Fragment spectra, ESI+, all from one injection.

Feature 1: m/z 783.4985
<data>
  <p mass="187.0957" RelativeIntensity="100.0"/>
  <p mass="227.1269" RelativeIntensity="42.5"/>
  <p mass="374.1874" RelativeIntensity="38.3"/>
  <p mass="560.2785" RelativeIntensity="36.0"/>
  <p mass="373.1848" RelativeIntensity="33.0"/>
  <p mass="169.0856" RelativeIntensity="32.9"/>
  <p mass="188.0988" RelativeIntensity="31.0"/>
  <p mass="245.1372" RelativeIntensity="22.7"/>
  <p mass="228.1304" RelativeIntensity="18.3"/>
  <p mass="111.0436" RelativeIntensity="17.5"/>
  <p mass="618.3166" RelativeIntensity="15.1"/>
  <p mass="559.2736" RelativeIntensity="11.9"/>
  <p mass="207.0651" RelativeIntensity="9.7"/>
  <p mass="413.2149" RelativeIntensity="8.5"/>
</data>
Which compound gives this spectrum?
Tentative composition C44H72NaO10+. Retention 10.0 min.
Peaks: 111.0436 = C6H7O2+ | 169.0856 = C9H13O3+ | 187.0957 = C9H15O4+ | 207.0651 = C11H11O4+ | 227.1269 = C12H19O4+ | 245.1372 = C12H21O5+ | 373.1848 = C18H29O8+ | 374.1874 = C25H26O3+•

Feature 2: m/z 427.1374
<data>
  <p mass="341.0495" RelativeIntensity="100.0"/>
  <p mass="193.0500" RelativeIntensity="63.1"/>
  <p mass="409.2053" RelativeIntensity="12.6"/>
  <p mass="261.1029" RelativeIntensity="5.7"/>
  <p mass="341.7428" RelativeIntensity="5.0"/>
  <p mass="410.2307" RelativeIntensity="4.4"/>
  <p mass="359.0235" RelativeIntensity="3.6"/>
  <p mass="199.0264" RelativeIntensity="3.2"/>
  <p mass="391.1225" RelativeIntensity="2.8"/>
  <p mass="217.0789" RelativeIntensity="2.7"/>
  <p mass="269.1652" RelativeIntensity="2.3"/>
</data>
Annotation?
Tentative composition C23H23O8+. This scan alone may not settle the call. Much of the strong signal is not assigned to this ion. Retention 10.0 min.

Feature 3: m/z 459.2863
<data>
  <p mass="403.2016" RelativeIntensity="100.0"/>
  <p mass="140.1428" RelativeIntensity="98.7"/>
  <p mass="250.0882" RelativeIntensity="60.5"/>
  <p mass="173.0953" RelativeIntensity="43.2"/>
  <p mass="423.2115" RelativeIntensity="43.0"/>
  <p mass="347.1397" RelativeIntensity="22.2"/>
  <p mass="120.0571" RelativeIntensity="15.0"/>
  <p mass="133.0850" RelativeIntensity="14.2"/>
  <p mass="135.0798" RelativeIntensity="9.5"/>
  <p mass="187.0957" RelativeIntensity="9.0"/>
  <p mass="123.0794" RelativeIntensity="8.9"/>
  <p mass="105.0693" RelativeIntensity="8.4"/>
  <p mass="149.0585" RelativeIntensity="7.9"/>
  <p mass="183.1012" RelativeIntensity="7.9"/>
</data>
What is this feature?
Low-mass fragments fit 140.1428 C9H18N+, 105.0693 C8H9+. Retention 10.3 min.

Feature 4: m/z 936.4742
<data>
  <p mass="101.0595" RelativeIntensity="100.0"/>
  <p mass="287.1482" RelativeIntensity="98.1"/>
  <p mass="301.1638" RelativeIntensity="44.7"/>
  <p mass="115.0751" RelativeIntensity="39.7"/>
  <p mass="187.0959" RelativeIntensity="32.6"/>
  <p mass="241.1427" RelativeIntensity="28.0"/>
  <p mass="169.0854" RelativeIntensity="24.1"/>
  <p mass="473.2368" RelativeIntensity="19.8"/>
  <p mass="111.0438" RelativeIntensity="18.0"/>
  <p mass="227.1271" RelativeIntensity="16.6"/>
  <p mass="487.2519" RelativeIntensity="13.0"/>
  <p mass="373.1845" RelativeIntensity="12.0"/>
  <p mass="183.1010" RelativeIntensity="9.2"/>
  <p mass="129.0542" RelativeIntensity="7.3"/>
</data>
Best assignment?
C44H74NO20+; most likely C44H70O20 as [M+NH4]+. No structure assigned. Retention 10.2 min.
Peaks: 101.0595 = C5H9O2+ | 111.0438 = C6H7O2+ | 115.0751 = C6H11O2+ | 129.0542 = C6H9O3+ | 169.0854 = C9H13O3+ | 183.1010 = C10H15O3+ | 187.0959 = C9H15O4+ | 227.1271 = C12H19O4+ | 241.1427 = C13H21O4+ | 287.1482 = C14H23O6+ | 301.1638 = C15H25O6+ | 373.1845 = C18H29O8+ | 473.2368 = C23H37O10+ | 487.2519 = C24H39O10+

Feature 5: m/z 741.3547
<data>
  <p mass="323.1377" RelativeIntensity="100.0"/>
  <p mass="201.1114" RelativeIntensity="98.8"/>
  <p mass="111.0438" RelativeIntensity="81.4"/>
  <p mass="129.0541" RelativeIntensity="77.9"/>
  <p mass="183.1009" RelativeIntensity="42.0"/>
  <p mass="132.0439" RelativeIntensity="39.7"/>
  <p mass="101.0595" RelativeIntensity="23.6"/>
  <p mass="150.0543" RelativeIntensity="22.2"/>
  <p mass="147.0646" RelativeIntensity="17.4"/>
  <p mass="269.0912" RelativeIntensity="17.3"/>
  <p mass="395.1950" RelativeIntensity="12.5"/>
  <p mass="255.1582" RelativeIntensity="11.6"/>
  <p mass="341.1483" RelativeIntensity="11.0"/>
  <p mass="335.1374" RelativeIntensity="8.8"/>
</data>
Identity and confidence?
Low-mass fragments fit 129.0541 C6H9O3+, 111.0438 C6H7O2+, 101.0595 C5H9O2+. Retention 10.0 min.

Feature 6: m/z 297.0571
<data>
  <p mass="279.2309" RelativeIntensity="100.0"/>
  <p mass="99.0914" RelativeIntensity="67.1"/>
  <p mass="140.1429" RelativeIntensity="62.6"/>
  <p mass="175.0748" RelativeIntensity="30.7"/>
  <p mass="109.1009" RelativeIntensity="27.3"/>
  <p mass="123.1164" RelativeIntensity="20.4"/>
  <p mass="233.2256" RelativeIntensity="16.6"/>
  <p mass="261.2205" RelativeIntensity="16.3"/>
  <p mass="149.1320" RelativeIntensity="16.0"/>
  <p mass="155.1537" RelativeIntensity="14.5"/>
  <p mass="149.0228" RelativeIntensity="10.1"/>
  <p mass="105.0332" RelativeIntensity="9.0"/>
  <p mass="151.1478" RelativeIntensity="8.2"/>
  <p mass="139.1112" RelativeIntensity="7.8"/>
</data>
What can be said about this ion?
Not annotated. Retention 10.3 min.

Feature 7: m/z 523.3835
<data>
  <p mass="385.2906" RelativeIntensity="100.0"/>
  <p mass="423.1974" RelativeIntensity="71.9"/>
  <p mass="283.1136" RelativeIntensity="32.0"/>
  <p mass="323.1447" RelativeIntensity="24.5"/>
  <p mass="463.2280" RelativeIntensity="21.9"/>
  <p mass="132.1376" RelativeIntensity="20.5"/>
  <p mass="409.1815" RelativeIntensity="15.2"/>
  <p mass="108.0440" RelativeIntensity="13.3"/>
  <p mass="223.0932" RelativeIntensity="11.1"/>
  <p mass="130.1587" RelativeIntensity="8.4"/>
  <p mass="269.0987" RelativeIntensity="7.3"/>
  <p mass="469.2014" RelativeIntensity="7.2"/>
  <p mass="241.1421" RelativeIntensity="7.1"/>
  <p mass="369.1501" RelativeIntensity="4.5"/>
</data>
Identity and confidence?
Low-mass fragments fit 132.1376 C7H18NO+, 130.1587 C8H20N+, 108.0440 C6H6NO+. Retention 10.1 min.

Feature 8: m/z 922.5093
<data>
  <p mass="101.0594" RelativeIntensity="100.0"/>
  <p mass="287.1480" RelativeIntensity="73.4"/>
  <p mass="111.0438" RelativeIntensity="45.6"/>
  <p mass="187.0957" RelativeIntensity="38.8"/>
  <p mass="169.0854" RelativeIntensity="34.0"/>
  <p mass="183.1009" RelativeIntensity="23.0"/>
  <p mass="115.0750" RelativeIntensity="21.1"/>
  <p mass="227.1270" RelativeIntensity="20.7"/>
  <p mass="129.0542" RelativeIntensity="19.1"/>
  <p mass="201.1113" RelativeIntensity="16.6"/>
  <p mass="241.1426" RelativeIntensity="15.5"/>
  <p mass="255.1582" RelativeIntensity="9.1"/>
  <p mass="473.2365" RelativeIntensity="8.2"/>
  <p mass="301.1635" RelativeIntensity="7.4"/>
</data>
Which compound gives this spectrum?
Low-mass fragments fit 129.0542 C6H9O3+, 115.0750 C6H11O2+, 111.0438 C6H7O2+, 101.0594 C5H9O2+. Retention 10.1 min.

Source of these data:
Source: Homo sapiens
Acquired on: LTQ Orbitrap Velos
Preparation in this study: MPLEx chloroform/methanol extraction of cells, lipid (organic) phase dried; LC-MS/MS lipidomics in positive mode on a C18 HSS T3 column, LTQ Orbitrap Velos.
Time: 0 h
Material: primary lung fibroblasts
Treatment: icMERS-CoV infection
Method: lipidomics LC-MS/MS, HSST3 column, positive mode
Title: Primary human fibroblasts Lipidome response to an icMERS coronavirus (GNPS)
